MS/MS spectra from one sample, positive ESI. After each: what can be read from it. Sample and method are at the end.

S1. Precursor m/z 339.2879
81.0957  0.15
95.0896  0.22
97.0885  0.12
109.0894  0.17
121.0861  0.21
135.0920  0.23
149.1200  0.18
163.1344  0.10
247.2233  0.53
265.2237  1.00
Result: Ion formula C21H39O3+; adduct and structure open. This scan alone may not settle the call. Some main peaks are unassigned, so the spectrum may be mixed. Elutes at 23.1 min.

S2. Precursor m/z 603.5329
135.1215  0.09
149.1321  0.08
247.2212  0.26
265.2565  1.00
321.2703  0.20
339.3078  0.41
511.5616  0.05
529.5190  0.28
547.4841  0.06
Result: Ion formula probably C39H71O4+. Some main peaks are unassigned, so the spectrum may be mixed. Elutes at 23.2 min.

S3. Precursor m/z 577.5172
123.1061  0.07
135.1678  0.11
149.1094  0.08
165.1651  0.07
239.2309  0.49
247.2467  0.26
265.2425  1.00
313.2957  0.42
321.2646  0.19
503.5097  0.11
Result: Ion formula C37H69O4+; adduct and structure open. This scan alone may not settle the call. Some main peaks are unassigned, so the spectrum may be mixed. Elutes at 23.2 min.

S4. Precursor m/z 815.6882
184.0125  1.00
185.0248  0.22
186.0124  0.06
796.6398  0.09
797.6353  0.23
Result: A weak lead: SM 42:2;O2, C47H93N2O6P, [M+H]+. The selected precursor is its M+2 isotope peak. Elutes at 23.3 min.

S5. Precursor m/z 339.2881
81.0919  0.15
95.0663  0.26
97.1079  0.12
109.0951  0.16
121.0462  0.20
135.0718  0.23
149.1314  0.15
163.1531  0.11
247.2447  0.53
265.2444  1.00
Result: Ion formula C21H39O3+; adduct and structure open. This scan alone may not settle the call. Some main peaks are unassigned, so the spectrum may be mixed. Elutes at 23.3 min.

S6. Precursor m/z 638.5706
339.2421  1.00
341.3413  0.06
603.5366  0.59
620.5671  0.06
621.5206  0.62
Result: Ion formula probably C39H76NO5+. Elutes at 23.3 min.

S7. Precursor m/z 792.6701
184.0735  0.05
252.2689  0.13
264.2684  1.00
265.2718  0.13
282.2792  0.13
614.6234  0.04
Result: A weak lead: HexCer 42:2;O2, C48H91NO8, [M+H-H2O]+. Elutes at 23.3 min.
Assigned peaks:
- m/z 614.6234 C42H80NO+ loss of C6H10O6
- m/z 282.2792 C18H36NO+
- m/z 264.2684 C18H34N+
- m/z 252.2689 C17H34N+

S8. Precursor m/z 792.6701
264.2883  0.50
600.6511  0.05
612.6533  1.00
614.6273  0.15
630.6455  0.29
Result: Ion formula C48H90NO7+; adduct and structure open. This scan alone may not settle the call. Elutes at 23.3 min.

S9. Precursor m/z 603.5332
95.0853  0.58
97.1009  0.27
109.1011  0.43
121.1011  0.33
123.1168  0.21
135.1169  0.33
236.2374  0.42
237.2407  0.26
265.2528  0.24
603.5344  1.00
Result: C39H71O4+; most likely C39H72O5 as [M+H-H2O]+. No structure assigned. Class: Glycerolipids. Elutes at 23.3 min.
Assigned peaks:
- m/z 603.5344 precursor
- m/z 265.2528 C18H33O+
- m/z 135.1169 C10H15+
- m/z 123.1168 C9H15+
- m/z 121.1011 C9H13+
- m/z 109.1011 C8H13+
- m/z 97.1009 C7H13+
- m/z 95.0853 C7H11+

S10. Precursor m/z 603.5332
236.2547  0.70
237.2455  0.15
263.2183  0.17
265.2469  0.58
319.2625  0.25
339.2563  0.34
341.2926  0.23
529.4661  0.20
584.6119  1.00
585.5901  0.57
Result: Ion formula probably C39H71O4+. This scan alone may not settle the call. Some main peaks are unassigned, so the spectrum may be mixed. Elutes at 23.3 min.

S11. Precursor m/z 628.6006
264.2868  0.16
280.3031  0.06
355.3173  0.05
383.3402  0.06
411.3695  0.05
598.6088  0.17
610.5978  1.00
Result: Ion formula C42H78NO2+; adduct and structure open. This scan alone may not settle the call. Elutes at 23.4 min.

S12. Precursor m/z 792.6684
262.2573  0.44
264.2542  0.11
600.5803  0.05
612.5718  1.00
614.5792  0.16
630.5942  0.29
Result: A weak lead: HexCer 42:2;O2, C48H91NO8, [M+H-H2O]+. This scan alone may not settle the call. Elutes at 23.5 min.
Assigned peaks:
- m/z 612.5718 C41H74NO2+ loss of C7H16O5

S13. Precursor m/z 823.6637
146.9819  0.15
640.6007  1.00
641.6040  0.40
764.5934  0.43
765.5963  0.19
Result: C46H93N2NaO6P+; most likely C46H93N2O6P as [M+Na]+. No structure assigned. Class: Sphingolipids. Elutes at 23.5 min.
Assigned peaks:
- m/z 764.5934 C43H84NNaO6P+ loss of C3H9N
- m/z 146.9819 C2H5NaO4P+

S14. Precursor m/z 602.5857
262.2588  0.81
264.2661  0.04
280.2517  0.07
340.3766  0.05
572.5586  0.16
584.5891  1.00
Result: Ion formula probably C40H76NO2+. Some main peaks are unassigned, so the spectrum may be mixed. Elutes at 23.5 min.

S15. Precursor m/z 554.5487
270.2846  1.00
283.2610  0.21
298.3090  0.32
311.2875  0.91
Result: Ion formula probably C35H72NO3+. This scan alone may not settle the call. Elutes at 23.9 min.

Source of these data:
Source: Homo sapiens
Study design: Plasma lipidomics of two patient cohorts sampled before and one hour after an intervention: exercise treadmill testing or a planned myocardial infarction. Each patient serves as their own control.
Material: plasma
Extract: modified Folch chloroform/methanol
Method: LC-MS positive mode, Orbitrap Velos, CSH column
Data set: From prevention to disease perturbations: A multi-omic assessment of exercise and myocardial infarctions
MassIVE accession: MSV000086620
